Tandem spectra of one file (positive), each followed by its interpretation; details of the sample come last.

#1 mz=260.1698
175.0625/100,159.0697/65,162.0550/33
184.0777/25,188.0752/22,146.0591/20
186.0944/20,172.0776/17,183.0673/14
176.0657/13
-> Probably not a sample metabolite as such: calcium adduct ion, CaC15H26N+. Retention time: 3.4 min.

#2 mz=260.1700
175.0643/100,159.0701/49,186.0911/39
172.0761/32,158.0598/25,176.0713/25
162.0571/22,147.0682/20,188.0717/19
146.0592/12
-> Probably not a sample metabolite as such: calcium adduct ion, CaC15H26N+. Retention time: 3.5 min.

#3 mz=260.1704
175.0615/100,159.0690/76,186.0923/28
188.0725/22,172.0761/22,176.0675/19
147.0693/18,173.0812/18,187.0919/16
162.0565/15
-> Probably not a sample metabolite as such: calcium adduct ion, CaC15H26N+. Retention time: 3.6 min.

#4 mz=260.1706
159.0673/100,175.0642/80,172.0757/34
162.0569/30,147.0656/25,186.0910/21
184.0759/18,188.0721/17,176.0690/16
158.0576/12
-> Probably not a sample metabolite as such: calcium adduct ion, CaC15H26N+. Retention time: 3.6 min.

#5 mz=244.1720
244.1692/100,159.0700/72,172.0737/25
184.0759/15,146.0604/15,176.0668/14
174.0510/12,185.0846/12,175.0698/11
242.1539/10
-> Likely HHQ, CCCCCCCc1cc(=O)c2ccccc2[nH]1 (C16H21NO, [M+H]+). Retention time: 3.7 min.

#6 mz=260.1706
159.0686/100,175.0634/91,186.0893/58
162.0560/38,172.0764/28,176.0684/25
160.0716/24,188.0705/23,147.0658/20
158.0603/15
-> Probably not a sample metabolite as such: calcium adduct ion, CaC15H26N+. Retention time: 3.8 min.

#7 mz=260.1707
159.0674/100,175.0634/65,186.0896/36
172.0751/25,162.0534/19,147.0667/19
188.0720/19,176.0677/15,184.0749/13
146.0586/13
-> Probably not a sample metabolite as such: calcium adduct ion, CaC15H26N+. Retention time: 3.8 min.

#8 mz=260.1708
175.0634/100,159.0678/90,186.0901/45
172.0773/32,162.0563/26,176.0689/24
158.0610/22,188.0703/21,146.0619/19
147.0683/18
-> Probably not a sample metabolite as such: calcium adduct ion, CaC15H26N+. A better scan would help confirm this. Retention time: 3.9 min.

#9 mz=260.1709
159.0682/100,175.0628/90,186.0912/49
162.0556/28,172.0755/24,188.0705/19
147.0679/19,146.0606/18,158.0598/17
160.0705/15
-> Probably not a sample metabolite as such: calcium adduct ion, CaC15H26N+. Retention time: 3.9 min.

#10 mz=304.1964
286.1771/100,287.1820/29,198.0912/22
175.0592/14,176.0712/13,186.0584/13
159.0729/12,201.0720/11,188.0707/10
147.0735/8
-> Probably not a sample metabolite as such: calcium adduct ion, CaC17H30NO+. Retention time: 3.9 min.

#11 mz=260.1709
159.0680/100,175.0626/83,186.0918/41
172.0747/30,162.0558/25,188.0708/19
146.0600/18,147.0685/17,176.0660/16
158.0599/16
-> Probably not a sample metabolite as such: calcium adduct ion, CaC15H26N+. Retention time: 4.0 min.

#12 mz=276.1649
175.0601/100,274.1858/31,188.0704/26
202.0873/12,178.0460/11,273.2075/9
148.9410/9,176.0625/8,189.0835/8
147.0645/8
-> Probably not a sample metabolite as such: calcium adduct ion, CaC15H26NO+. A better scan would help confirm this. Retention time: 4.0 min.

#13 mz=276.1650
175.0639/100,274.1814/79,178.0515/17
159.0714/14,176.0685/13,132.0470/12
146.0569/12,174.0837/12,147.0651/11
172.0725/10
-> Probably not a sample metabolite as such: calcium adduct ion, CaC15H26NO+. A better scan would help confirm this. Retention time: 4.0 min.

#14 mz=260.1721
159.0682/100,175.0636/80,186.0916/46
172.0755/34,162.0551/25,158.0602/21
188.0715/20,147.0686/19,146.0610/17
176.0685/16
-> Probably not a sample metabolite as such: calcium adduct ion, CaC15H26N+. A better scan would help confirm this. Retention time: 4.1 min.

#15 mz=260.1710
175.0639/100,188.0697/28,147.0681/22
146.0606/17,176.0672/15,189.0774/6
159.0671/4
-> Probably not a sample metabolite as such: calcium adduct ion, CaC15H26N+. A better scan would help confirm this. Retention time: 4.1 min.

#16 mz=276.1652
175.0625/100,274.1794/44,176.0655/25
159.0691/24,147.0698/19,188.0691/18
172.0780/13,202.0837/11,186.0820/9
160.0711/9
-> Probably not a sample metabolite as such: calcium adduct ion, CaC15H26NO+. A better scan would help confirm this. Retention time: 4.1 min.

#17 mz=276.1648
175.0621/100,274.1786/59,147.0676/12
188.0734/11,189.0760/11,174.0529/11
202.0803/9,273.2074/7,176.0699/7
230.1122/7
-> Probably not a sample metabolite as such: calcium adduct ion, CaC15H26NO+. A better scan would help confirm this. Retention time: 4.2 min.

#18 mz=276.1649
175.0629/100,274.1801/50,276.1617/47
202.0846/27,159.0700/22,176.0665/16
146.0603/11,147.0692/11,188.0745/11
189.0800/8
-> Probably not a sample metabolite as such: calcium adduct ion, CaC15H26NO+. A better scan would help confirm this. Retention time: 4.2 min.

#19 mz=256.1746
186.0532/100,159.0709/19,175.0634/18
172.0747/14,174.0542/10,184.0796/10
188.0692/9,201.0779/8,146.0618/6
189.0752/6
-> Probably not a sample metabolite as such: calcium adduct ion, CaC13H28O2+. Retention time: 4.2 min.

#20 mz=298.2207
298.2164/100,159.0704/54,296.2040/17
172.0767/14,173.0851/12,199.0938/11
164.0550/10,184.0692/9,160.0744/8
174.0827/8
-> Best ion formula, uncertain: C20H28NO+. A better scan would help confirm this. Retention time: 4.4 min.

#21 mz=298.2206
172.0739/100 (C11H10NO+),159.0690/88,296.1985/39
212.1059/31 (C14H14NO+ (loss of C6H14)),173.0764/30,160.0750/22
158.0603/20 (C10H8NO+),184.0782/19,210.0904/18
145.0545/18
-> Best ion formula, uncertain: C20H28NO+. A better scan would help confirm this. Retention time: 4.4 min.
Ranked candidates for C20H27NO [M+H]+: CCCCCCCCC=CCc1cc(=O)c2ccccc2[nH]1, p=0.10; 2-[(Z)-undec-4-enyl]-1H-quinolin-4-one, CCCCCCC=CCCCc1cc(=O)c2ccccc2[nH]1, p=0.05; something else, p=0.85

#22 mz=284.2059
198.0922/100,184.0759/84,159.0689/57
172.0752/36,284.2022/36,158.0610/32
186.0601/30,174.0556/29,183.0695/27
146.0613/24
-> Probably not a sample metabolite as such: calcium adduct ion, CaC15H32O2+. A better scan would help confirm this. Retention time: 4.5 min.

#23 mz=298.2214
298.2179/100 (precursor),159.0680/50,172.0743/48 (C11H10NO+)
173.0819/12,296.1927/11,130.0643/6 (C9H8N+)
212.1118/6,160.0729/6,199.1002/6
185.0888/5
-> [M+H]+ of C20H27NO; a weak lead is CCCCCCCCC=CCc1cc(=O)c2ccccc2[nH]1 or something close to it. Likely class: Quinolines and derivatives. Retention time: 4.5 min.
Ranked candidates for C20H27NO [M+H]+: CCCCCCCCC=CCc1cc(=O)c2ccccc2[nH]1, p=0.50; 2-[(E)-dec-1-enyl]-1-methylquinolin-4-one, CCCCCCCCC=Cc1cc(=O)c2ccccc2n1C, p=0.06; 2-octyl-1-prop-1-enylquinolin-4-one, CC=Cn1c(CCCCCCCC)cc(=O)c2ccccc21, p=0.04; something else, p=0.40

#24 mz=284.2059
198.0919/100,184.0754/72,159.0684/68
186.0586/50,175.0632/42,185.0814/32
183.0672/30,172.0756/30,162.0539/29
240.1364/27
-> Probably not a sample metabolite as such: calcium adduct ion, CaC15H32O2+. A better scan would help confirm this. Retention time: 4.6 min.

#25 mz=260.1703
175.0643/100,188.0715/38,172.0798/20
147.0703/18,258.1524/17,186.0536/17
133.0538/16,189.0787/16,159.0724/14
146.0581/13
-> Probably not a sample metabolite as such: calcium adduct ion, CaC15H26N+. A better scan would help confirm this. Retention time: 4.6 min.

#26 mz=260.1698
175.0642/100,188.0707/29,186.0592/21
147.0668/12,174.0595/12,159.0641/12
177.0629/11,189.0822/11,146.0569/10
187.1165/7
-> Probably not a sample metabolite as such: calcium adduct ion, CaC15H26N+. A better scan would help confirm this. Retention time: 4.7 min.

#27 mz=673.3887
381.2662/100 (C22H37O5+),527.3149/79,315.1077/79
382.2655/54,504.2570/34,503.2420/29
357.1696/27,211.1322/26,263.0437/21
153.0688/21
-> Best ion formula, uncertain: C36H58NaO10+. Another ion of the same compound would help confirm this. Retention time: 4.7 min.

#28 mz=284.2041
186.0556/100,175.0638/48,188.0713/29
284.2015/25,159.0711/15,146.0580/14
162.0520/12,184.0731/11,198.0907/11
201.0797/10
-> Best ion formula, uncertain: C19H26NO+. A better scan would help confirm this. Some main peaks are unassigned, so the spectrum may be mixed. Retention time: 4.7 min.

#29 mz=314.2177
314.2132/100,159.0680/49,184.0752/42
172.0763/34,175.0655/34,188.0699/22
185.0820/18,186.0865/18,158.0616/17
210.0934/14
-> Probably not a sample metabolite as such: calcium adduct ion, CaC17H33NNa+. Retention time: 4.7 min.

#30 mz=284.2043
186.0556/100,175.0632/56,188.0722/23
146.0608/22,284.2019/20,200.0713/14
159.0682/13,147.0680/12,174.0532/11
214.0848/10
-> Probably not a sample metabolite as such: calcium adduct ion, CaC13H30N3O+. Retention time: 4.7 min.

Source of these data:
Organism: Pseudomonas aeruginosa
Acquired on: microTOF LC
Preparation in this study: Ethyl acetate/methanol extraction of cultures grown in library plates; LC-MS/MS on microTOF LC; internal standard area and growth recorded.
Extract: ethyl acetate/methanol
Strain: PA14
Genotype: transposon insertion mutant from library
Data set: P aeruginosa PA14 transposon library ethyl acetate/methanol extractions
